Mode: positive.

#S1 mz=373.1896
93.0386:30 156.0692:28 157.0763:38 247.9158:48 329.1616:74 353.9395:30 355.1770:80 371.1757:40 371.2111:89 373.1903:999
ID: Low-mass fragments fit 157.0763 C10H9N2+. Formula: undetermined. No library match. RT = 3.6 min

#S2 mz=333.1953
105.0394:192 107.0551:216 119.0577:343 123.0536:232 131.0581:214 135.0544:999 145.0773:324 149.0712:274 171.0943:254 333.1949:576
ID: Formula: undetermined. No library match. RT = 2.8 min

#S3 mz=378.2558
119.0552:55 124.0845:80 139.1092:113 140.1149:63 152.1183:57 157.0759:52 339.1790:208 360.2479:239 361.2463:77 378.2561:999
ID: Low-mass fragments fit 157.0759 C10H9N2+, 152.1183 C8H14N3+. Formula: undetermined. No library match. RT = 0.5 min

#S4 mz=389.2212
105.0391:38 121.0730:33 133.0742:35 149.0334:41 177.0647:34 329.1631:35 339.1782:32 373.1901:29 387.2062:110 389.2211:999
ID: Formula: undetermined. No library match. RT = 3.4 min

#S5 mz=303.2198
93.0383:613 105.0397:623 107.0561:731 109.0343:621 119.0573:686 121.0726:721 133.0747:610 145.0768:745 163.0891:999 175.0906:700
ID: Formula: undetermined. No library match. RT = 1.4 min

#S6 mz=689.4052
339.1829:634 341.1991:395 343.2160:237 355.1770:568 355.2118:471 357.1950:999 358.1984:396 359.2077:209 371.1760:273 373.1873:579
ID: Candidate ion formulas, none certain: C34H61N2O10S+, score 0.16. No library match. RT = 2.9 min

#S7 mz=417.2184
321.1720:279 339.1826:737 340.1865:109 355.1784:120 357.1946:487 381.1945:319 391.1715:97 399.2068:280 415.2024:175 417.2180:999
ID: Losses from the precursor: H2O to 399.2068. Candidate ion formulas, none certain: C23H30FN2O4+, score 0.88. If right, neutral C23H29FN2O4, [M+H]+. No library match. RT = 3.1 min

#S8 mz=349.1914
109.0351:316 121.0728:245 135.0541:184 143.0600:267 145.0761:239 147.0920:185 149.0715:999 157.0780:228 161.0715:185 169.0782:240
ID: Low-mass fragments fit 147.0920 C9H11N2+, 145.0761 C9H9N2+, 143.0600 C9H7N2+. Formula: undetermined. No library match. RT = 2.7 min

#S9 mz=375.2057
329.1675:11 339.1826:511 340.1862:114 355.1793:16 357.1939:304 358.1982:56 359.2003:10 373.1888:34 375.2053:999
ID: Tentative composition C24H27N2O2+. This scan alone may not settle the call. RT = 0.9 min

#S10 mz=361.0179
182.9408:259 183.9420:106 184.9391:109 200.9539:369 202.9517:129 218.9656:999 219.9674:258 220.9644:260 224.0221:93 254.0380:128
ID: Reads as inorganic or metal-containing ion. RT = 0.2 min

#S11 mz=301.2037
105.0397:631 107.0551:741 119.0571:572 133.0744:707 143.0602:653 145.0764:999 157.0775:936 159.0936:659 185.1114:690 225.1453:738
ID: Low-mass fragments fit 145.0764 C9H9N2+, 143.0602 C9H7N2+. Formula: undetermined. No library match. RT = 3.1 min

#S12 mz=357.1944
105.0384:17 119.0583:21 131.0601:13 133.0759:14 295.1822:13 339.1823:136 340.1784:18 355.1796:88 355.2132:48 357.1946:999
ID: Losses from the precursor: H2O to 339.1823. Low-mass fragments fit 133.0759 C8H9N2+, 131.0601 C8H7N2+. Formula: undetermined. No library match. RT = 3.5 min

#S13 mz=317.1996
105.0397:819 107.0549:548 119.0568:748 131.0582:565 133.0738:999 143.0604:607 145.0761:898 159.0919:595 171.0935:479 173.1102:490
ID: Low-mass fragments fit 159.0919 C10H11N2+, 145.0761 C9H9N2+, 143.0604 C9H7N2+. Often a marker: 159.0919 (tryptophan immonium); isomers are possible. Formula: undetermined. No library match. RT = 2.0 min

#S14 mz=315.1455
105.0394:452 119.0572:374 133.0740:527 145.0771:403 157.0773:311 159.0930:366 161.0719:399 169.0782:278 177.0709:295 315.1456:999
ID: Formula: undetermined. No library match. RT = 1.0 min

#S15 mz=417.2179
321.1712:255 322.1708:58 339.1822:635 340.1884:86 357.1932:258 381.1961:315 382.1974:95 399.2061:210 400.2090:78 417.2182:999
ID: Losses from the precursor: H2O to 399.2061, 2 H2O to 381.1961. Formula: undetermined. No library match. RT = 2.5 min

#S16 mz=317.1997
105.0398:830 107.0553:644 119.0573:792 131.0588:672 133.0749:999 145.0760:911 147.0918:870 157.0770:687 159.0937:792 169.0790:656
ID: Low-mass fragments fit 147.0918 C9H11N2+, 145.0760 C9H9N2+. Formula: undetermined. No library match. RT = 2.8 min

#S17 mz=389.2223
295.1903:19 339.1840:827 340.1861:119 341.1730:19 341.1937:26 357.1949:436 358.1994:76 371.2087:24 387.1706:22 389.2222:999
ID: Losses from the precursor: CH4O to 357.1949. Candidate ion formulas, none certain: C17H33N4O4S+, score 0.79. If right, neutral C17H32N4O4S, [M+H]+. If C17H33N4O4S+: assigned ions: 357.1949 C16H29N4O3S+, 339.1840 C16H27N4O2S+. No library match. RT = 2.4 min

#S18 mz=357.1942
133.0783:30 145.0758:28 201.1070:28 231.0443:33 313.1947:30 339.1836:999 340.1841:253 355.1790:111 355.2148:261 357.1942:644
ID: Losses from the precursor: H2O to 339.1836. Candidate ion formulas, none certain: C17H30N2O4P+, score 0.68. If right, neutral C17H29N2O4P, [M+H]+. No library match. RT = 1.7 min

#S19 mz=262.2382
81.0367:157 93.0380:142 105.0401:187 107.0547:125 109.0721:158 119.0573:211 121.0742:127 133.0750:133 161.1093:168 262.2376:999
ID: Formula: undetermined. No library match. RT = 3.4 min

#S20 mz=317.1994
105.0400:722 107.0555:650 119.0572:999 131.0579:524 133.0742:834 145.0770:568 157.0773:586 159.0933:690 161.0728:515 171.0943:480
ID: Formula: undetermined. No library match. RT = 0.7 min

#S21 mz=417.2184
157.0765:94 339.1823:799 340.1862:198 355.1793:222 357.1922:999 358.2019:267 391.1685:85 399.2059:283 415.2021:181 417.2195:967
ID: Losses from the precursor: H2O to 399.2059. Low-mass fragments fit 157.0765 C10H9N2+. Candidate ion formulas, none certain: C23H30FN2O4+, score 0.86. If right, neutral C23H29FN2O4, [M+H]+. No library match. RT = 3.5 min

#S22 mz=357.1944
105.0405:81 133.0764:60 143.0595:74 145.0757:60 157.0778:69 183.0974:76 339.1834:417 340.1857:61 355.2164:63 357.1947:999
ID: Losses from the precursor: H2O to 339.1834. Candidate ion formulas, none certain: C17H30N2O4P+, score 0.70. If right, neutral C17H29N2O4P, [M+H]+. If C17H30N2O4P+: main product ions: 339.1834 C17H28N2O3P+, 145.0757 C9H9N2+, 143.0595 C9H7N2+, 133.0764 C8H9N2+. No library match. RT = 3.1 min

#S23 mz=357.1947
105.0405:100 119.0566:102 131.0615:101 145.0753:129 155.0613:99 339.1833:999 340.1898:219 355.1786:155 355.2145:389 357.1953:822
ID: Losses from the precursor: H2O to 339.1833. Formula: undetermined. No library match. RT = 2.3 min

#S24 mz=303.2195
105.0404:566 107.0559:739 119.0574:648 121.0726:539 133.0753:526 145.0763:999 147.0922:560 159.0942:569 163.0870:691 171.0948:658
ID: Low-mass fragments fit 147.0922 C9H11N2+, 145.0763 C9H9N2+. Formula: undetermined. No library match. RT = 3.5 min

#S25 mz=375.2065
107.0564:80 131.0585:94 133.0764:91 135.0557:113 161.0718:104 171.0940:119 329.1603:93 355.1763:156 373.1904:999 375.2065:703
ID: Low-mass fragments fit 133.0764 C8H9N2+. Candidate ion formulas, none certain: C16H31N4O4S+, score 0.10. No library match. RT = 3.5 min

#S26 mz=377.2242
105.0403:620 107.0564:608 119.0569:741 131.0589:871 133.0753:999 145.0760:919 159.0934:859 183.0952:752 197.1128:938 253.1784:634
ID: Low-mass fragments fit 145.0760 C9H9N2+. Formula: undetermined. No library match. RT = 2.6 min

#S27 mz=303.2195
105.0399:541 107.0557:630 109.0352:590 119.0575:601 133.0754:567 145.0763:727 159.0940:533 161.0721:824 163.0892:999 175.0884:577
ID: Low-mass fragments fit 145.0763 C9H9N2+. Formula: undetermined. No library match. RT = 0.6 min

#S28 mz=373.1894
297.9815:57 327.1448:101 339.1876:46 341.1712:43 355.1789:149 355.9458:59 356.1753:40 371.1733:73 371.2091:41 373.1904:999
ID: Losses from the precursor: H2O to 355.1789. Formula: undetermined. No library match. RT = 2.7 min

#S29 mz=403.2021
105.0391:34 341.1961:78 343.1409:32 343.2088:52 345.1622:38 357.1924:34 385.1905:581[C25H25N2O2+] 386.1939:72 401.2218:131 403.2007:999[C25H27N2O3+ (precursor)]
ID: Tentative composition C25H27N2O3+. RT = 3.7 min

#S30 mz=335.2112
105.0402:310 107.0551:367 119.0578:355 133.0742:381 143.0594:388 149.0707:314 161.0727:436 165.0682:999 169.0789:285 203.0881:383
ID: Formula: undetermined. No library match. RT = 3.6 min

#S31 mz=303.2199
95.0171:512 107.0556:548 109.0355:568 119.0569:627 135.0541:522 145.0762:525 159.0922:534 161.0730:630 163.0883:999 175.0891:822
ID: Low-mass fragments fit 159.0922 C10H11N2+, 145.0762 C9H9N2+. Often a marker: 159.0922 (tryptophan immonium); isomers are possible. Formula: undetermined. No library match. RT = 2.1 min

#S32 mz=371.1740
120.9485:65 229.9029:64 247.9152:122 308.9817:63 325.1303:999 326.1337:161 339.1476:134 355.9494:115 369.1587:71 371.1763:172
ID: Losses from the precursor: CH4O to 339.1476, C2H6O to 325.1303. Formula: undetermined. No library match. RT = 2.5 min

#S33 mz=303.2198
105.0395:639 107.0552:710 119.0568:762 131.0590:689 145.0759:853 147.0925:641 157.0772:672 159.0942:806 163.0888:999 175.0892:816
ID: Formula: undetermined. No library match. RT = 2.7 min

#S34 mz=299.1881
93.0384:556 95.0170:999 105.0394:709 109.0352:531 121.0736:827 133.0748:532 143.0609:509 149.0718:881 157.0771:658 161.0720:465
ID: Low-mass fragments fit 143.0609 C9H7N2+. Formula: undetermined. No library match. RT = 3.3 min

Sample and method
Organism: Sarcophyton glaucum
MS platform: maXis
Study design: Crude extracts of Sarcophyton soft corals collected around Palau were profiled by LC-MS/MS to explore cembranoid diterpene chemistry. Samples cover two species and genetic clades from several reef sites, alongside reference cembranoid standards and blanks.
Extract: dichloromethane-methanol (1:1)
Material: soft coral crude extract
Setting: KB Channel
Latitude and longitude as deposited: 7.31 N, 134.52 E
Method: C18 reverse phase, ESI positive, maXis
Strain: S. glaucum clade F
Data set: Sarcophyton coral samples from Palau
